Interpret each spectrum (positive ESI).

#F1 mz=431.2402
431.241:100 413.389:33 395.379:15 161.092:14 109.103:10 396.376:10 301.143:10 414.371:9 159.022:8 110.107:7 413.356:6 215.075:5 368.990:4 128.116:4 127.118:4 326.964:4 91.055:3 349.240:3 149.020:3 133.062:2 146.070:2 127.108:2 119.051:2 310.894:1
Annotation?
Fragments with one fitting formula: 146.070 C8H8N3+, 91.055 C7H7+. Eluted at 4.5 min.

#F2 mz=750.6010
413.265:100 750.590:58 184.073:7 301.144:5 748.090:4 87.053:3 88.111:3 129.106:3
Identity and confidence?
Formula candidates: C41H85NO8P+ 0.67. Top candidate: [M+H]+ of C41H84NO8P. Assuming C41H85NO8P+: fragments: 413.265 C19H42O7P+, 184.073 C5H15NO4P+. Eluted at 4.5 min.

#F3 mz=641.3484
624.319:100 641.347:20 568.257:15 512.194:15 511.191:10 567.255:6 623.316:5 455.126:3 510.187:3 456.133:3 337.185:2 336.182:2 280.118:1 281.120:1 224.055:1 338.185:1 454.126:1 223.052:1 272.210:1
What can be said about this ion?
Neutral losses: NH3 to 624.319. Formula candidates: C28H53N2O14+ 0.22. Eluted at 4.7 min.

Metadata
This injection: run type: pooled QC; method: reversed-phase LC-MS QTOF positive mode
Dataset: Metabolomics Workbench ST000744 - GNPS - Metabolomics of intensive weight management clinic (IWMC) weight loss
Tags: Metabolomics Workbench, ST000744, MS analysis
